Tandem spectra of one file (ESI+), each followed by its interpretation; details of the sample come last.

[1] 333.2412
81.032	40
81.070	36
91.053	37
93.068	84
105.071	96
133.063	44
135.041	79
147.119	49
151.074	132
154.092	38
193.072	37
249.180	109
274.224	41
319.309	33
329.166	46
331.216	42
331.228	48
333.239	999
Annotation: Small ions: 91.053 C7H7+, 81.070 C6H9+. RT 10.2 min.

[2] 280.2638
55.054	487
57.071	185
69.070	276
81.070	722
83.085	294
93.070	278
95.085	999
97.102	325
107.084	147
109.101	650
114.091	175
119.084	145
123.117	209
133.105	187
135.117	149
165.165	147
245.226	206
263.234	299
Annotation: Tentatively the lipid FA 18:2 amide (C18H33NO, [M+H]+). RT 10.3 min.
Assigned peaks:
- 55.054: C4H7+
- 57.071: C4H9+
- 69.070: C5H9+
- 81.070: C6H9+ (C12H25NO lost)
- 83.085: C6H11+ (C12H23NO lost)
- 93.070: C7H9+ (C11H25NO lost)
- 95.085: C7H11+ (C11H23NO lost)
- 97.102: C7H13+ (C11H21NO lost)
- 109.101: C8H13+ (C10H21NO lost)
- 114.091: C6H12NO+ (C12H22 lost)
- 123.117: C9H15+ (C9H19NO lost)
- 135.117: C10H15+ (C8H19NO lost)
- 245.226: C18H29+ (H2O + NH3 lost)

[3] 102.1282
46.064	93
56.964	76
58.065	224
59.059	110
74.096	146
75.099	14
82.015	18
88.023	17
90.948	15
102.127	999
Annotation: [M+H]+ of C6H15N, probably Triethylamine, CCN(CC)CC. RT 10.2 min.
Structure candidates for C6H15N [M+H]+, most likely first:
- Triethylamine, CCN(CC)CC (81%)
- something else (19%)
Assigned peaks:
- 46.064: C2H8N+ (C4H8 lost)
- 58.065: C3H8N+ (C3H8 lost)
- 74.096: C4H12N+ (C2H4 lost)
- 102.127: precursor

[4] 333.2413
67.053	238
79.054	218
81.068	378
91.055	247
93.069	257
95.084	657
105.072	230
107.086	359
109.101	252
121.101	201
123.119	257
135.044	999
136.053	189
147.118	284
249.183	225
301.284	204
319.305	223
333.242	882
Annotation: The ion is C21H33O3+. RT 10.2 min.

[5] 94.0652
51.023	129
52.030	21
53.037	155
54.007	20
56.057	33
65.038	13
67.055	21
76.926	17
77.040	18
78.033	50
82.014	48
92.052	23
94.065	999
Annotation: The ion is C6H8N+. RT 10.3 min.

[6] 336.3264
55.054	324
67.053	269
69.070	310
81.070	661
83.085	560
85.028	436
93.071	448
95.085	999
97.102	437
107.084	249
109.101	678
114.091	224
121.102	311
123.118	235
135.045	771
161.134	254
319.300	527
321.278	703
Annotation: The ion is C22H42NO+. RT 10.2 min.
Assigned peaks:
- 55.054: C4H7+
- 67.053: C5H7+
- 69.070: C5H9+
- 81.070: C6H9+
- 83.085: C6H11+
- 95.085: C7H11+
- 97.102: C7H13+
- 109.101: C8H13+
- 114.091: C6H12NO+
- 121.102: C9H13+
- 123.118: C9H15+
- 319.300: C22H39O+ (NH3 lost)

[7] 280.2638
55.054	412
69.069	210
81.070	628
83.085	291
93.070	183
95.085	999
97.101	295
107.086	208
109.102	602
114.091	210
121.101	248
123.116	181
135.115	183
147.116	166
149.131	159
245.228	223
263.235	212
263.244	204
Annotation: Tentatively the lipid FA 18:2 amide (C18H33NO, [M+H]+). RT 10.3 min.
Assigned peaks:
- 55.054: C4H7+
- 69.069: C5H9+
- 81.070: C6H9+ (C12H25NO lost)
- 83.085: C6H11+ (C12H23NO lost)
- 93.070: C7H9+ (C11H25NO lost)
- 95.085: C7H11+ (C11H23NO lost)
- 97.101: C7H13+ (C11H21NO lost)
- 107.086: C8H11+ (C10H23NO lost)
- 109.102: C8H13+ (C10H21NO lost)
- 114.091: C6H12NO+ (C12H22 lost)
- 121.101: C9H13+ (C9H21NO lost)
- 123.116: C9H15+ (C9H19NO lost)

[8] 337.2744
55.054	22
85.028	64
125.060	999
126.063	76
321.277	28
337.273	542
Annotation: Candidate ion formulas, none certain: C21H37O3+, score 0.89. Under C21H37O3+: peaks explained: 125.060 C7H9O2+, 85.028 C4H5O2+. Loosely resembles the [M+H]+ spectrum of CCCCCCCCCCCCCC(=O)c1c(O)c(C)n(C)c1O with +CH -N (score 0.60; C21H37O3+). RT 10.4 min.

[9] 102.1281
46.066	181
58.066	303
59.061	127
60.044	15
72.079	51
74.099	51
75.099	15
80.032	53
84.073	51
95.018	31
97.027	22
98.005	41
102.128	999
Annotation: Likely formula C6H15N ([M+H]+, ion C6H16N+). This scan alone may not settle the call. RT 10.2 min.
Structure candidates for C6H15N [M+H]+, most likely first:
- Triethylamine, CCN(CC)CC (46%)
- something else (54%)
Assigned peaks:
- 46.066: C2H8N+ (C4H8 lost)
- 58.066: C3H8N+ (C3H8 lost)
- 102.128: precursor

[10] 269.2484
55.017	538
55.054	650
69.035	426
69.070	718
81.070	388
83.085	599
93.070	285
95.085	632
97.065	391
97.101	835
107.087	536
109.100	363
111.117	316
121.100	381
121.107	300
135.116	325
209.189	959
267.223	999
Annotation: Tentative composition C17H33O2+. Class: Fatty Acyls. RT 10.4 min.
Assigned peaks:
- 55.017: C3H3O+
- 55.054: C4H7+
- 69.070: C5H9+
- 81.070: C6H9+ (C11H24O2 lost)
- 83.085: C6H11+ (C11H22O2 lost)
- 93.070: C7H9+ (C10H24O2 lost)
- 95.085: C7H11+ (C10H22O2 lost)
- 97.065: C6H9O+ (C11H24O lost)
- 97.101: C7H13+ (C10H20O2 lost)
- 109.100: C8H13+ (C9H20O2 lost)
- 111.117: C8H15+ (C9H18O2 lost)
- 121.100: C9H13+ (C8H20O2 lost)
- 209.189: C14H25O+ (C3H8O lost)

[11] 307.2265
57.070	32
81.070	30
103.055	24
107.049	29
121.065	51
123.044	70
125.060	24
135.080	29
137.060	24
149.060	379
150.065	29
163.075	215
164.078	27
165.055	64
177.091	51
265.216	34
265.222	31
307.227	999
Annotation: Tentatively 1-(2,4-dihydroxy-6-undecylphenyl)ethanone, CCCCCCCCCCCc1cc(O)cc(O)c1C(C)=O or a related isomer (C19H30O3, [M+H]+). Class: Organooxygen compounds. RT 10.3 min.
Structure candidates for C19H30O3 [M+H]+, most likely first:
- 1-(2,4-dihydroxy-6-undecylphenyl)ethanone, CCCCCCCCCCCc1cc(O)cc(O)c1C(C)=O (16%)
- something else (84%)
Assigned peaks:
- 57.070: C4H9+
- 81.070: C6H9+
- 103.055: C8H7+
- 107.049: C7H7O+
- 121.065: C8H9O+ (C11H22O2 lost)
- 123.044: C7H7O2+ (C12H24O lost)
- 125.060: C7H9O2+ (C12H22O lost)
- 135.080: C9H11O+ (C10H20O2 lost)
- 137.060: C8H9O2+ (C11H22O lost)
- 149.060: C9H9O2+ (C10H22O lost)
- 163.075: C10H11O2+ (C9H20O lost)
- 165.055: C9H9O3+ (C10H22 lost)
- 177.091: C11H13O2+ (C8H18O lost)
- 265.216: C17H29O2+ (C2H2O lost)
- 307.227: precursor

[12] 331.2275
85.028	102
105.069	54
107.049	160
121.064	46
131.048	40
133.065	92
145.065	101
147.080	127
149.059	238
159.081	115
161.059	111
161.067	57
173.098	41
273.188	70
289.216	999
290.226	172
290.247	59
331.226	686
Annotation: Likely formula C21H30O3 ([M+H]+, ion C21H31O3+). RT 10.4 min.
Assigned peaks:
- 85.028: C4H5O2+
- 105.069: C8H9+
- 107.049: C7H7O+
- 121.064: C8H9O+
- 133.065: C9H9O+ (C12H22O2 lost)
- 145.065: C10H9O+ (C11H22O2 lost)
- 147.080: C10H11O+ (C11H20O2 lost)
- 149.059: C9H9O2+ (C12H22O lost)
- 159.081: C11H11O+ (C10H20O2 lost)
- 161.059: C10H9O2+ (C11H22O lost)
- 289.216: C19H29O2+ (C2H2O lost)
- 331.226: precursor

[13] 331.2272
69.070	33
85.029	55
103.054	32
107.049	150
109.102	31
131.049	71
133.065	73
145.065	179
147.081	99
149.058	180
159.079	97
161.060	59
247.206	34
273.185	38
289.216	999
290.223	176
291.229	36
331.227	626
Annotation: Likely formula C21H30O3 ([M+H]+, ion C21H31O3+). RT 10.4 min.
Assigned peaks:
- 85.029: C4H5O2+
- 107.049: C7H7O+
- 131.049: C9H7O+
- 133.065: C9H9O+ (C12H22O2 lost)
- 145.065: C10H9O+ (C11H22O2 lost)
- 147.081: C10H11O+ (C11H20O2 lost)
- 161.060: C10H9O2+ (C11H22O lost)
- 289.216: C19H29O2+ (C2H2O lost)
- 290.223: C19H30O2+•
- 331.227: precursor

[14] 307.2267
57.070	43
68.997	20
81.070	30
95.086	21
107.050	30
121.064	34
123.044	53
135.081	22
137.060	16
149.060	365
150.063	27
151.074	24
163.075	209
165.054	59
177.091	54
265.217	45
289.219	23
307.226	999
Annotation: Tentatively 1-(2,4-dihydroxy-6-undecylphenyl)ethanone, CCCCCCCCCCCc1cc(O)cc(O)c1C(C)=O or a related isomer (C19H30O3, [M+H]+). Class: Organooxygen compounds. RT 10.4 min.
Structure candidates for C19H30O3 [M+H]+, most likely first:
- 1-(2,4-dihydroxy-6-undecylphenyl)ethanone, CCCCCCCCCCCc1cc(O)cc(O)c1C(C)=O (16%)
- something else (84%)
Assigned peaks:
- 57.070: C4H9+
- 68.997: C3HO2+
- 81.070: C6H9+
- 95.086: C7H11+
- 107.050: C7H7O+
- 121.064: C8H9O+ (C11H22O2 lost)
- 123.044: C7H7O2+ (C12H24O lost)
- 137.060: C8H9O2+ (C11H22O lost)
- 149.060: C9H9O2+ (C10H22O lost)
- 151.074: C9H11O2+ (C10H20O lost)
- 163.075: C10H11O2+ (C9H20O lost)
- 165.054: C9H9O3+ (C10H22 lost)
- 177.091: C11H13O2+ (C8H18O lost)
- 265.217: C17H29O2+ (C2H2O lost)
- 307.226: precursor

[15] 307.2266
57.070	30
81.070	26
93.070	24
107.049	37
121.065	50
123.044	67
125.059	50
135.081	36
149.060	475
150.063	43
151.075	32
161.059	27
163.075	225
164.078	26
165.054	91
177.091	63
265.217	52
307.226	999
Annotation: Tentatively 1-(2,4-dihydroxy-6-undecylphenyl)ethanone, CCCCCCCCCCCc1cc(O)cc(O)c1C(C)=O or a related isomer (C19H30O3, [M+H]+). Class: Organooxygen compounds. RT 10.3 min.
Structure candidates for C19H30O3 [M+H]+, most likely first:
- 1-(2,4-dihydroxy-6-undecylphenyl)ethanone, CCCCCCCCCCCc1cc(O)cc(O)c1C(C)=O (16%)
- something else (84%)
Assigned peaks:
- 57.070: C4H9+
- 81.070: C6H9+
- 93.070: C7H9+
- 107.049: C7H7O+
- 121.065: C8H9O+ (C11H22O2 lost)
- 123.044: C7H7O2+ (C12H24O lost)
- 125.059: C7H9O2+ (C12H22O lost)
- 135.081: C9H11O+ (C10H20O2 lost)
- 149.060: C9H9O2+ (C10H22O lost)
- 151.075: C9H11O2+ (C10H20O lost)
- 163.075: C10H11O2+ (C9H20O lost)
- 165.054: C9H9O3+ (C10H22 lost)
- 177.091: C11H13O2+ (C8H18O lost)
- 265.217: C17H29O2+ (C2H2O lost)
- 307.226: precursor

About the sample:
Source: Dictyotales
Mass spectrometer: UHPLC-ESI-MS qTof
Preparation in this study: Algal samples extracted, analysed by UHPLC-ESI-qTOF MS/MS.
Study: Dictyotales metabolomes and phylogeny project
Keywords: Dictyotales, Biogeography, Chemotaxonomy, Phylogeny
